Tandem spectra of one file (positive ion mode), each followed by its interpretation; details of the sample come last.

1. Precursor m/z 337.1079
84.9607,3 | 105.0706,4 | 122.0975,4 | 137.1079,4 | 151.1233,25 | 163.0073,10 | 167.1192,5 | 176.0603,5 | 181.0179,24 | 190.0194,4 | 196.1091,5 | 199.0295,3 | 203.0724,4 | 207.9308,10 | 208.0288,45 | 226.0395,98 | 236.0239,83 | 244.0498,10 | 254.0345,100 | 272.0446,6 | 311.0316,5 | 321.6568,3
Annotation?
Small ions: 151.1233 C9H15N2+. Candidate ion formulas, none certain: C12H21N2O7S+ 0.33. tR 1.5 min.

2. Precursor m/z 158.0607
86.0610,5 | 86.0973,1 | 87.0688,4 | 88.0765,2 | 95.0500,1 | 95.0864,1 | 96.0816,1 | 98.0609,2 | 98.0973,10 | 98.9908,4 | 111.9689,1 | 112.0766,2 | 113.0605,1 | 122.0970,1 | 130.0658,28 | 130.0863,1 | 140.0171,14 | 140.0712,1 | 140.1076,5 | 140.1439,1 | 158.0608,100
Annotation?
Best ion formula, uncertain: C10H8NO+. tR 1.5 min.

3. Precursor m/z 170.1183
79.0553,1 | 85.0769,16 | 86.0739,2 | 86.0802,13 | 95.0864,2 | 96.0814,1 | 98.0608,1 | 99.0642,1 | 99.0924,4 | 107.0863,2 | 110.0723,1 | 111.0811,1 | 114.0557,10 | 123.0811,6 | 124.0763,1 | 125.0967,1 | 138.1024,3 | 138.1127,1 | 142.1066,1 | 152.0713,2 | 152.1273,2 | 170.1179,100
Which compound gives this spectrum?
Likely formula C9H15NO2 ([M+H]+, ion C9H16NO2+). tR 1.5 min.

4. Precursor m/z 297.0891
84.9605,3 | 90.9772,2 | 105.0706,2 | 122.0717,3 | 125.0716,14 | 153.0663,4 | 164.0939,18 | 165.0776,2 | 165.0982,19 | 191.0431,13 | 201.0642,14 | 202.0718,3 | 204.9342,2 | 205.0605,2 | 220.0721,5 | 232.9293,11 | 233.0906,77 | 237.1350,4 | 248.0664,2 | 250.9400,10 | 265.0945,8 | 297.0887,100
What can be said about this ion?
Best ion formula, uncertain: C11H18N2NaO4S+. Estimated probability 0.58. tR 1.5 min.
Peak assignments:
  297.0887 precursor
  233.0906 C10H14N2NaO3+
  191.0431 C7H8N2NaO3+
  153.0663 C7H9N2O2+
  125.0716 C6H9N2O+

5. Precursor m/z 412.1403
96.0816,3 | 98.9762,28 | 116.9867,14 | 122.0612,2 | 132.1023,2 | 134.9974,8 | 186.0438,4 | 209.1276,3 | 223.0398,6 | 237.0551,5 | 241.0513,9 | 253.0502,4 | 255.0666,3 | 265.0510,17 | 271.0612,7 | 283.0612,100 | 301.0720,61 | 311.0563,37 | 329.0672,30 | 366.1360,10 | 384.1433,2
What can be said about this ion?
Best ion formula, uncertain: C22H22NO7+. Estimated probability 0.87. tR 1.5 min.
Peak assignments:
  366.1360 C21H20NO5+
  329.0672 C17H13O7+
  311.0563 C17H11O6+
  301.0720 C16H13O6+
  283.0612 C16H11O5+
  271.0612 C15H11O5+
  265.0510 C16H9O4+
  241.0513 C14H9O4+
  237.0551 C15H9O3+

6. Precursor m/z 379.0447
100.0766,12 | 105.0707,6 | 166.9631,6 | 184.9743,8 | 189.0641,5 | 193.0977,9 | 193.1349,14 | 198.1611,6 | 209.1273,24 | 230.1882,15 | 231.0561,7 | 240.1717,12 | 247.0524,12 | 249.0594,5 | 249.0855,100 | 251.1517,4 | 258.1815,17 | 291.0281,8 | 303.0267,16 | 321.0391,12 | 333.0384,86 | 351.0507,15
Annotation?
Losses from the precursor: CO to 351.0507, CH2O2 to 333.0384. Candidate ion formulas, none certain: C10H18N2NaO8P2+ 0.55. The first would be C10H18N2O8P2 as [M+Na]+. If C10H18N2NaO8P2+: peaks explained: 351.0507 C9H18N2NaO7P2+, 333.0384 C9H16N2NaO6P2+, 321.0391 C8H16N2NaO6P2+, 231.0561 C6H17O5P2+, 209.1273 C9H18N2NaO2+, 193.0977 C10H13N2O2+, 184.9743 CH8NaO5P2+, 166.9631 C3HN2NaO3P+, 105.0707 C8H9+, 100.0766 C5H10NO+. tR 1.5 min.

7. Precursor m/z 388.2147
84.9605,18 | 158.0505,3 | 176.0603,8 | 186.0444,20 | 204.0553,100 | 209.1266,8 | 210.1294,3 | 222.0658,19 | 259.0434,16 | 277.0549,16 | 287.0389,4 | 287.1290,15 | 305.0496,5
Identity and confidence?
Reads as calcium adduct ion (CaC18H36O6+). Estimated probability 0.67. tR 1.5 min.

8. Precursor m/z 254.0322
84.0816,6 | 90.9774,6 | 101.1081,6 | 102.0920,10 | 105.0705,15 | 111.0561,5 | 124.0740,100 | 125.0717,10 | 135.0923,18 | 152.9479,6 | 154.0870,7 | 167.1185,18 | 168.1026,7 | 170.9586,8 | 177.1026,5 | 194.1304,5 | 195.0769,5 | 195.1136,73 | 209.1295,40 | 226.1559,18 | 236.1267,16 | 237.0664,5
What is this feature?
Small ions: 105.0705 C8H9+, 102.0920 C5H12NO+, 84.0816 C5H10N+. tR 1.6 min.

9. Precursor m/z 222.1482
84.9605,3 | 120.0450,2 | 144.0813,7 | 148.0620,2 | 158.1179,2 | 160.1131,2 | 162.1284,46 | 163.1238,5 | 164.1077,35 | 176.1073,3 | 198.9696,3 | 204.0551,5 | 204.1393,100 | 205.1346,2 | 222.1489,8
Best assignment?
Small ions: 164.1077 C10H14NO+, 162.1284 C11H16N+. tR 1.6 min.

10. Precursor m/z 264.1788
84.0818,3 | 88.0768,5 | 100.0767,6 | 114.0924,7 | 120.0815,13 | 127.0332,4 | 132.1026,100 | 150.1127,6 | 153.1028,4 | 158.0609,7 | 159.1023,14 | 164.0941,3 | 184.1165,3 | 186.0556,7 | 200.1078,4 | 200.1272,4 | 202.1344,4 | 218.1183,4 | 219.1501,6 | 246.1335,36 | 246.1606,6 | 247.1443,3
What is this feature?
Small ions: 150.1127 C6H16NO3+, 120.0815 C8H10N+. tR 1.6 min.

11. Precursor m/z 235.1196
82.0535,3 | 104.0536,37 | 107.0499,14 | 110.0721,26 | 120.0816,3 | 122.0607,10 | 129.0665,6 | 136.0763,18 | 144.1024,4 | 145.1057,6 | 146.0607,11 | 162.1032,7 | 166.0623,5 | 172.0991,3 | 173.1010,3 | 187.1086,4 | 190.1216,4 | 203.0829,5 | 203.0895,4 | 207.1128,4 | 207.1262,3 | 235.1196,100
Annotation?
Best ion formula, uncertain: C11H15N4O2+. Estimated probability 0.55. tR 1.6 min.
Peak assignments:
  235.1196 precursor
  190.1216 C10H14N4+•
  166.0623 C7H8N3O2+
  162.1032 C9H12N3+
  146.0607 C9H8NO+
  136.0763 C8H10NO+
  129.0665 C5H9N2O2+
  122.0607 C7H8NO+
  120.0816 C8H10N+
  110.0721 C5H8N3+
  107.0499 C7H7O+

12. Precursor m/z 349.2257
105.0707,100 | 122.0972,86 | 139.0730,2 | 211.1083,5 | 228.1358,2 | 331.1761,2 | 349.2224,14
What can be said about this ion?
Best ion formula, uncertain: C18H29N4O3+. Estimated probability 0.64. tR 1.7 min.
Peak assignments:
  349.2224 precursor
  211.1083 C10H15N2O3+
  122.0972 C8H12N+
  105.0707 C8H9+

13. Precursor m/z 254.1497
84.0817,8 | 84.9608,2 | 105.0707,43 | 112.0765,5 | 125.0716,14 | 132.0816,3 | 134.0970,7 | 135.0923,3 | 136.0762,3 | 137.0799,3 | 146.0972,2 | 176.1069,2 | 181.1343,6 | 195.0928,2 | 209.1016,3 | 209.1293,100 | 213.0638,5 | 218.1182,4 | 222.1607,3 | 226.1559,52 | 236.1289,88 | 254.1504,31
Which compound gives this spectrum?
Losses from the precursor: CO to 226.1559, CH3NO to 209.1293. Small ions: 134.0970 C9H12N+, 125.0716 C6H9N2O+, 112.0765 C6H10NO+, 105.0707 C8H9+, 84.0817 C5H10N+. tR 1.7 min.

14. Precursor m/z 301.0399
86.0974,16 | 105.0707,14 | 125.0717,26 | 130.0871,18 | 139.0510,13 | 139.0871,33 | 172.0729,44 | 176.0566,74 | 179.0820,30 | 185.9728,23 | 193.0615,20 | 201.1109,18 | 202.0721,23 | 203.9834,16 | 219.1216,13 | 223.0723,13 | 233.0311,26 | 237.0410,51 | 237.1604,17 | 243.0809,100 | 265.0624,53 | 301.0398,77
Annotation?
Losses from the precursor: HCl to 265.0624. Small ions: 105.0707 C8H9+, 86.0974 C5H12N+. tR 1.8 min.

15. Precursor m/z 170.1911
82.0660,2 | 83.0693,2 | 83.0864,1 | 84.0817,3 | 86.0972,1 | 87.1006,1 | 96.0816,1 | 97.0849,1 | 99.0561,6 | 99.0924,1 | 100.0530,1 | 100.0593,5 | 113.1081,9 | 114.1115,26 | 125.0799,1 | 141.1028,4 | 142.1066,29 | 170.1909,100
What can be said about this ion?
Small ions: 84.0817 C5H10N+. tR 1.9 min.

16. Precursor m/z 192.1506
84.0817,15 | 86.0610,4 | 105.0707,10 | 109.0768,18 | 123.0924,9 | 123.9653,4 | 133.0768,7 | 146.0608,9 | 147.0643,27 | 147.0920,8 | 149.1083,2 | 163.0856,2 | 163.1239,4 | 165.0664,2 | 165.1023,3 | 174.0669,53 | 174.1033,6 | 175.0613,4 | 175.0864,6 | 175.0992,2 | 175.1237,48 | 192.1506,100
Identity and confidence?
Best ion formula, uncertain: C11H18N3+. The call may need more than this one scan. Estimated probability 0.80. tR 1.9 min.
Peak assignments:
  192.1506 precursor
  175.1237 C11H15N2+
  163.1239 C10H15N2+
  149.1083 C9H13N2+
  147.0920 C9H11N2+
  133.0768 C8H9N2+
  123.0924 C7H11N2+
  109.0768 C6H9N2+
  105.0707 C8H9+
  84.0817 C5H10N+

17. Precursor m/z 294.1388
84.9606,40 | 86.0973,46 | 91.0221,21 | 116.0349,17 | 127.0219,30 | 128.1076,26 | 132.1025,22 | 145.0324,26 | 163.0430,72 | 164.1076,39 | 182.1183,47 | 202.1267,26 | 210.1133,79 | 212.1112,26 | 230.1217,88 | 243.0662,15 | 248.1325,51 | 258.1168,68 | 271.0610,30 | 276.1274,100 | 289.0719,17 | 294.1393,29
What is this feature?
Best ion formula, uncertain: C12H24NO5S+. Estimated probability 0.63. tR 2.0 min.
Peak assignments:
  294.1393 precursor
  276.1274 C12H22NO4S+
  258.1168 C12H20NO3S+
  248.1325 C11H22NO3S+
  230.1217 C11H20NO2S+
  212.1112 C11H18NOS+
  210.1133 C11H16NO3+
  202.1267 C10H20NOS+
  182.1183 C10H16NO2+
  164.1076 C10H14NO+
  163.0430 C6H11O3S+
  145.0324 C6H9O2S+
  132.1025 C6H14NO2+
  128.1076 C7H14NO+
  127.0219 C6H7OS+
  116.0349 C4H6NO3+
  91.0221 C3H7OS+
  86.0973 C5H12N+

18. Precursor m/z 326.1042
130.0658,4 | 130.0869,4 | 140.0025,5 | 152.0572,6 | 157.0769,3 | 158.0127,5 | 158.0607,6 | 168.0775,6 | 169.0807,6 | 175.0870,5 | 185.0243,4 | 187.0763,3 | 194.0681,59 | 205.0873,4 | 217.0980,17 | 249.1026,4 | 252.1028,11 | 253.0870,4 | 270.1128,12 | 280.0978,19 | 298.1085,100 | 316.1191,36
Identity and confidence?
Losses from the precursor: CO to 298.1085, CH2O2 to 280.0978, C2H2O3 to 252.1028. Small ions: 168.0775 C7H10N3O2+. tR 2.0 min.

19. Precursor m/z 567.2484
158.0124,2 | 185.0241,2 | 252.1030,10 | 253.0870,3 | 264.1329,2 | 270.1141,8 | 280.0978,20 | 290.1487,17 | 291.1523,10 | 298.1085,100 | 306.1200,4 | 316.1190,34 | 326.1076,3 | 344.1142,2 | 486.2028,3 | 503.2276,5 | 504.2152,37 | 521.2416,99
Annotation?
Best ion formula, uncertain: C29H35N4O8+. Estimated probability 0.51. tR 2.0 min.
Peak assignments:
  521.2416 C28H33N4O6+
  504.2152 C28H30N3O6+
  316.1190 C17H18NO5+
  298.1085 C17H16NO4+
  280.0978 C17H14NO3+
  270.1141 C16H16NO3+
  252.1030 C16H14NO2+

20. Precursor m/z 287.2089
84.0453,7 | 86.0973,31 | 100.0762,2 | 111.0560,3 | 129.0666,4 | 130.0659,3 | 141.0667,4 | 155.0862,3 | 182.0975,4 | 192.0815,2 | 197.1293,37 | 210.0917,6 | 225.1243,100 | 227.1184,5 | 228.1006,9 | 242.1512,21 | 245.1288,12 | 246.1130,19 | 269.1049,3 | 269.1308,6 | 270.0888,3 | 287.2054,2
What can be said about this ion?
Losses from the precursor: C2H7N to 242.1512. Small ions: 86.0973 C5H12N+, 84.0453 C4H6NO+. tR 2.0 min.

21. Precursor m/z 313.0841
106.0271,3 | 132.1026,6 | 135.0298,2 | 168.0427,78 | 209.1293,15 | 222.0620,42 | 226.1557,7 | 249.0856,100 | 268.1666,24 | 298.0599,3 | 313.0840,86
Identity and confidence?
Small ions: 132.1026 C6H14NO2+. Candidate ion formulas, none certain: C11H18N2NaO5S+ 0.13. tR 2.0 min.

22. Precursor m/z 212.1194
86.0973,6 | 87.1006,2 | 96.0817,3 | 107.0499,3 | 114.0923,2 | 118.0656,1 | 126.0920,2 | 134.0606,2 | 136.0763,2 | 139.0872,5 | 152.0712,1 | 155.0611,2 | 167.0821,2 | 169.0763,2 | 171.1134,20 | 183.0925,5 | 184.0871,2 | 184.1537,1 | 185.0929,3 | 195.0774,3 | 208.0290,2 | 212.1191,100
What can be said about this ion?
Small ions: 118.0656 C8H8N+, 96.0817 C6H10N+, 86.0973 C5H12N+. tR 2.1 min.

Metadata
The study covers: Epicoccum, Bacillus
Instrument: Q Exactive
Preparation in this study: Crude extracts of 1 L cultures grown for 1 week; analysed on a Q Exactive mass spectrometer.
Study design: Crude extracts of fungal and bacterial strains isolated from citrus trees under high citrus greening (HLB) pressure were profiled by LC-MS. All strains inhibited Liberibacter crescens in vitro. The design has no replicated comparison groups.
Time: 1 week
Material: crude extract of culture
Dataset: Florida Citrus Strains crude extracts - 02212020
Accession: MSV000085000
